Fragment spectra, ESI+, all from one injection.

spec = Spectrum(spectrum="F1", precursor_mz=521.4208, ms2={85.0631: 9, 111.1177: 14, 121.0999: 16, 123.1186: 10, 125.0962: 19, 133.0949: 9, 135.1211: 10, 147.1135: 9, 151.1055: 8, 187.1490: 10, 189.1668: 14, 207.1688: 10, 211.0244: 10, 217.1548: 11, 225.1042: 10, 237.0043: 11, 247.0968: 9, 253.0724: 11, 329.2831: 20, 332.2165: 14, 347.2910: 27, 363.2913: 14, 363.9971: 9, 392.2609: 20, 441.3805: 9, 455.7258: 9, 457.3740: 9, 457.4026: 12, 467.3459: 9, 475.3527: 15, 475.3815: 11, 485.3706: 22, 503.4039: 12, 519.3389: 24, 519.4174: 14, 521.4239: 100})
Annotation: Best ion formula, uncertain: C32H57O5+. RT = 5.0 min

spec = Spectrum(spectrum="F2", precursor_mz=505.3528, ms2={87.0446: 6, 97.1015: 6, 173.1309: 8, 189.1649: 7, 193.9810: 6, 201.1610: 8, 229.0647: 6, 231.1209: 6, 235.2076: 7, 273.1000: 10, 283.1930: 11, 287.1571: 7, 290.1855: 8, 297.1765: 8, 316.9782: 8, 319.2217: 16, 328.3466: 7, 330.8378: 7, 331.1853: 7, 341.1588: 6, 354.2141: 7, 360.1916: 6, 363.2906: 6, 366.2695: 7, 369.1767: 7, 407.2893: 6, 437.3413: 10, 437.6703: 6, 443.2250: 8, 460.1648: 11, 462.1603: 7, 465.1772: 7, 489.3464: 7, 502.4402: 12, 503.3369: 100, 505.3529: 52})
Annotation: Best ion formula, uncertain: C28H50NaO6+. A better scan would help confirm this. RT = 4.8 min

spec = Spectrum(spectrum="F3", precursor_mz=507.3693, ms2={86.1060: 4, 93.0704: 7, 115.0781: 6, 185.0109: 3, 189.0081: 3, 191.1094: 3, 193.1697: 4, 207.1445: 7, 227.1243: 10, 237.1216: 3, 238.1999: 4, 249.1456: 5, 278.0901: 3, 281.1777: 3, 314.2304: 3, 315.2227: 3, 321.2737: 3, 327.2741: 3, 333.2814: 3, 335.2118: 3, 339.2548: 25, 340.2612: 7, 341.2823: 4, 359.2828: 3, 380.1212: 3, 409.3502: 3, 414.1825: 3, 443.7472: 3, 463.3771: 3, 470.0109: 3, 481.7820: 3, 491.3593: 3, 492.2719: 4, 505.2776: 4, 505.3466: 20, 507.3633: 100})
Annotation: Best ion formula, uncertain: C28H52NaO6+. A better scan would help confirm this. RT = 5.0 min

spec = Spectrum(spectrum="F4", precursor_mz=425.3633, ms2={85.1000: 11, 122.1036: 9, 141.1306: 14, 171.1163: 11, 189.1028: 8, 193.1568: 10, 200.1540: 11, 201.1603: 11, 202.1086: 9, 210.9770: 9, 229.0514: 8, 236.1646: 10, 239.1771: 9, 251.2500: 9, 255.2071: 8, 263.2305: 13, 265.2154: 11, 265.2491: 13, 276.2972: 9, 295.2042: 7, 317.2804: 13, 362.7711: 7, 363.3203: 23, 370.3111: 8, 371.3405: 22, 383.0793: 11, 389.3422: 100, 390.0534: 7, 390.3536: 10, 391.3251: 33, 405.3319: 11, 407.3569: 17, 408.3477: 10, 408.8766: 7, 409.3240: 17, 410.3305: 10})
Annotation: The ion is C26H49O4+. Much of the strong signal is not assigned to this ion. RT = 5.0 min

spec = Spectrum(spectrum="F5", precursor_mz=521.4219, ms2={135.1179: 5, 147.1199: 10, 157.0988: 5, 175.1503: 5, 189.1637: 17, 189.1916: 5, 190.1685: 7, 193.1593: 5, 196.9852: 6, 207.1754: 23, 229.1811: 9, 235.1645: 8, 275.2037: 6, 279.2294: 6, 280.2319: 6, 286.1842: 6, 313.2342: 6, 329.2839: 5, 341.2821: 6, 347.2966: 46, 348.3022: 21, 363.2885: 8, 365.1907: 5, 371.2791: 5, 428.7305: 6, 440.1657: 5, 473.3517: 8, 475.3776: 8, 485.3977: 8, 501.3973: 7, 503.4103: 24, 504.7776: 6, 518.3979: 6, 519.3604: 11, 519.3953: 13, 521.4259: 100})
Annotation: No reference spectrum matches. Candidate ion formulas, none certain: C32H57O5+, score 0.93. Under C32H57O5+: fragments: 503.4103 C32H55O4+, 485.3977 C32H53O3+, 475.3776 C30H51O4+, 371.2791 C21H39O5+, 363.2885 C23H39O3+, 347.2966 C23H39O2+, 329.2839 C23H37O+, 229.1811 C13H25O3+, 207.1754 C14H23O+, 193.1593 C13H21O+, 189.1637 C14H21+, 135.1179 C10H15+. Losses from the precursor: H2O to 503.4103, C2H6O to 475.3776. RT = 4.9 min

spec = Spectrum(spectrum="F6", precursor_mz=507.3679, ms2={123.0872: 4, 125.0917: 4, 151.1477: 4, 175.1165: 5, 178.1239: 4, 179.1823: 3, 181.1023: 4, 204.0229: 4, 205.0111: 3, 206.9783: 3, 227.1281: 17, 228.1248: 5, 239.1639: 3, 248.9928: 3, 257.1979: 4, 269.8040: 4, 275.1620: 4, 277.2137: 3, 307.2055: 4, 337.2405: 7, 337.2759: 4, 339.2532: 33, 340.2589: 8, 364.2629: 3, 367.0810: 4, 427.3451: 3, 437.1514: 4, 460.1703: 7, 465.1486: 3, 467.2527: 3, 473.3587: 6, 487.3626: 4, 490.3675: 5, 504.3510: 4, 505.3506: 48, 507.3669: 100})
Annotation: Best ion formula, uncertain: C28H52NaO6+. A better scan would help confirm this. RT = 5.0 min

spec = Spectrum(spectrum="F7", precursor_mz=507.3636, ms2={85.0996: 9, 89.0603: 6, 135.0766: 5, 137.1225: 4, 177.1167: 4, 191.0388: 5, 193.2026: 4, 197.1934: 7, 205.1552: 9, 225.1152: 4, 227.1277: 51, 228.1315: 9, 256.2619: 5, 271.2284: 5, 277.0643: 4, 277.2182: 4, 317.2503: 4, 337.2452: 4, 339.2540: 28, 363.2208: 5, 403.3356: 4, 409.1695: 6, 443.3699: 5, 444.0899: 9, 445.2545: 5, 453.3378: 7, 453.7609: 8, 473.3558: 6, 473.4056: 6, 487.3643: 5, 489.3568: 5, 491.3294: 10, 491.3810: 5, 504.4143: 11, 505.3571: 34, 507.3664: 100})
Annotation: Best ion formula, uncertain: C28H52NaO6+. A better scan would help confirm this. RT = 5.0 min

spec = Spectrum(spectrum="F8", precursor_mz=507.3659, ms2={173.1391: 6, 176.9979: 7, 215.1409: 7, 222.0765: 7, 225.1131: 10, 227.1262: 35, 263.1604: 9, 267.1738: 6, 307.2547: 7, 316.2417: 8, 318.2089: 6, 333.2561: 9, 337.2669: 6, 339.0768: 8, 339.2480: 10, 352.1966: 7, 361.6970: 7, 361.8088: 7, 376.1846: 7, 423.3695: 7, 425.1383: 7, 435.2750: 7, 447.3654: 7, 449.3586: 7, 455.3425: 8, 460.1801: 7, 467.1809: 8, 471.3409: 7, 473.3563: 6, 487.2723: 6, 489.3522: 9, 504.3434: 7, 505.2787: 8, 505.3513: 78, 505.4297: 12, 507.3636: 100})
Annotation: Best ion formula, uncertain: C28H52NaO6+. A better scan would help confirm this. RT = 4.9 min

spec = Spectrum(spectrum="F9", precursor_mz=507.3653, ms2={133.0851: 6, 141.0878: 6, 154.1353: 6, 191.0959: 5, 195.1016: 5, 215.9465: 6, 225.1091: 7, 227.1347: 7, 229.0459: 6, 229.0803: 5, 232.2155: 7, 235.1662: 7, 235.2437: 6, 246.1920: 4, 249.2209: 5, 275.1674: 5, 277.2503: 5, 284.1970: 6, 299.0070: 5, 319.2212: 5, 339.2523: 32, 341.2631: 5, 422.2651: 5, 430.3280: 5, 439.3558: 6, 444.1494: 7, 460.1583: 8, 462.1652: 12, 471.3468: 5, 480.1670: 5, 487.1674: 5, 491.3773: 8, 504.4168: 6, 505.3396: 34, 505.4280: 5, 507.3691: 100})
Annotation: Best ion formula, uncertain: C28H52NaO6+. A better scan would help confirm this. RT = 5.0 min

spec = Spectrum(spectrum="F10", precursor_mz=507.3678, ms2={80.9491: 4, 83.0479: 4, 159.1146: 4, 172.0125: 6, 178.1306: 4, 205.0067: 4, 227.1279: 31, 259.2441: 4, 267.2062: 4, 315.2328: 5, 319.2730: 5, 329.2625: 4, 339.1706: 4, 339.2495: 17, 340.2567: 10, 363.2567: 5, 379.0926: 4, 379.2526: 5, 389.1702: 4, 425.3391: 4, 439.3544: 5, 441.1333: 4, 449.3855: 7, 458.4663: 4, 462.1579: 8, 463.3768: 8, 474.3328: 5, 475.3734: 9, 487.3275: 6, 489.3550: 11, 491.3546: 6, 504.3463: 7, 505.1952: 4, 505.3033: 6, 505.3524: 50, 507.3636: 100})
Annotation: Best ion formula, uncertain: C28H52NaO6+. A better scan would help confirm this. RT = 5.0 min

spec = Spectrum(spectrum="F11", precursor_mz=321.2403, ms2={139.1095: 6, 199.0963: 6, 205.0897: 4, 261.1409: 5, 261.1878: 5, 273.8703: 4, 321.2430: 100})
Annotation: The ion is C18H34NaO3+. This ion alone may not settle the call. RT = 4.8 min

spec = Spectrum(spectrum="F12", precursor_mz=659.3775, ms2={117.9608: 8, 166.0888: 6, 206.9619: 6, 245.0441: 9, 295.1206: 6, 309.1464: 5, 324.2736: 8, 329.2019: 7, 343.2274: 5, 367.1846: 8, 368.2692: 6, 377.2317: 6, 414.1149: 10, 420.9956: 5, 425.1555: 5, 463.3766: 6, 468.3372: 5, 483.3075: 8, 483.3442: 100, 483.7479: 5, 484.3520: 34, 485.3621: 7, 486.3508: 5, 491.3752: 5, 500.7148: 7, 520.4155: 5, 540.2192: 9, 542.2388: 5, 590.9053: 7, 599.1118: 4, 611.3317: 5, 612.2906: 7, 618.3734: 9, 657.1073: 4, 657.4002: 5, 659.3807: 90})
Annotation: Best ion formula, uncertain: C35H56NaO10+. Confidence 0.73. RT = 4.7 min.
Assigned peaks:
309.1464 = C18H22NaO3+
343.2274 = C22H31O3+
483.3075 = C28H44NaO5+
483.3442 = C29H48NaO4+
484.3520 = C29H49NaO4+•
491.3752 = C30H51O5+
659.3807 = precursor

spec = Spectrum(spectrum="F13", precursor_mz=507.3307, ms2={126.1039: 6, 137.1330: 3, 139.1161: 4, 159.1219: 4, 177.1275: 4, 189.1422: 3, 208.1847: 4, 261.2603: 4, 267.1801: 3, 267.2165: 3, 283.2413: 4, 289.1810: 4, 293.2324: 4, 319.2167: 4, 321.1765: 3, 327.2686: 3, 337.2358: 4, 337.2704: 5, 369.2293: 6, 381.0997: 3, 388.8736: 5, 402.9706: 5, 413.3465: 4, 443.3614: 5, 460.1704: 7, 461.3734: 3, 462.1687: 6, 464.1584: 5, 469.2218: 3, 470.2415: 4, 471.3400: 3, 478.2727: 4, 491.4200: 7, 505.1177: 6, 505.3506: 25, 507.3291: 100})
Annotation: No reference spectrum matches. No formula scored well. Losses from the precursor: C6H12O6 to 327.2686. By mass alone: 137.1330 C10H17+. RT = 4.8 min

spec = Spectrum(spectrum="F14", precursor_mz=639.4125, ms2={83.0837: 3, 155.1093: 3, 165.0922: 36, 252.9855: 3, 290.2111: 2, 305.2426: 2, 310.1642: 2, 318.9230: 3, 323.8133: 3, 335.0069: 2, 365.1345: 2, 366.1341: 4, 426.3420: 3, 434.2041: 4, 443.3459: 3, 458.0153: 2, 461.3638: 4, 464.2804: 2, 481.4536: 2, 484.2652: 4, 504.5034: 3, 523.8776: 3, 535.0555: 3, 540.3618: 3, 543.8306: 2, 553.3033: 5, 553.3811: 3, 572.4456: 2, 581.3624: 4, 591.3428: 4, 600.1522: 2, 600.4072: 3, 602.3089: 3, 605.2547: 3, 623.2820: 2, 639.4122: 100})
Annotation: Best ion formula, uncertain: C35H59O10+. Confidence 0.80. RT = 4.7 min.
Assigned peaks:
165.0922 = C10H13O2+
461.3638 = C29H49O4+
553.3033 = C29H45O10+ (loss of C6H14)
639.4122 = precursor

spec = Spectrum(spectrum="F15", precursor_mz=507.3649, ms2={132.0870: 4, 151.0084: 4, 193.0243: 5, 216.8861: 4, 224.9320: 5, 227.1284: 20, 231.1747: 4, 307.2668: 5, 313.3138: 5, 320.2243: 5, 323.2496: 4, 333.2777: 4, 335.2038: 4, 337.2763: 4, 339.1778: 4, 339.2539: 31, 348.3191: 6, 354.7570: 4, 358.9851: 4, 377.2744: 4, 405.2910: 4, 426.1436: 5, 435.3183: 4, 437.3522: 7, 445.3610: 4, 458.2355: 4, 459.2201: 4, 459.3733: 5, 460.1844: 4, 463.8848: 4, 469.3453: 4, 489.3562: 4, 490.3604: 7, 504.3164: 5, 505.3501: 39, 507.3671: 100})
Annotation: Best ion formula, uncertain: C28H52NaO6+. A better scan would help confirm this. RT = 5.0 min

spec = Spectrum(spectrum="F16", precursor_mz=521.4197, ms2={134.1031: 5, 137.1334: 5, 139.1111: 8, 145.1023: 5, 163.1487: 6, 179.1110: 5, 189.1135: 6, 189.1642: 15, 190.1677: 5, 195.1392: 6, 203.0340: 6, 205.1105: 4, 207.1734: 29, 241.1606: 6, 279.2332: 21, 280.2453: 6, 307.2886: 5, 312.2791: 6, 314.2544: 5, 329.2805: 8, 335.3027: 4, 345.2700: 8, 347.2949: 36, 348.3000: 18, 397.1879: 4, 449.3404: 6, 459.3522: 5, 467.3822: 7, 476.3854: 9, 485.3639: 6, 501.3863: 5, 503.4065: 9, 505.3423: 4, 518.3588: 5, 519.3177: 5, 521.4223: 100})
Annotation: Best ion formula, uncertain: C32H57O5+. A better scan would help confirm this. RT = 4.9 min

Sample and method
Species: Homo sapiens
MS platform: maXis
Preparation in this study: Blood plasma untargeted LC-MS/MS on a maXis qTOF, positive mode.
Time: 300 min after dosing
Material: blood plasma
Method: LC-MS/MS positive mode maXis
Clinical group: after antibiotics
Treatment: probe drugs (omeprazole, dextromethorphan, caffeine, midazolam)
Study: INN - Drug Metabolism Blood
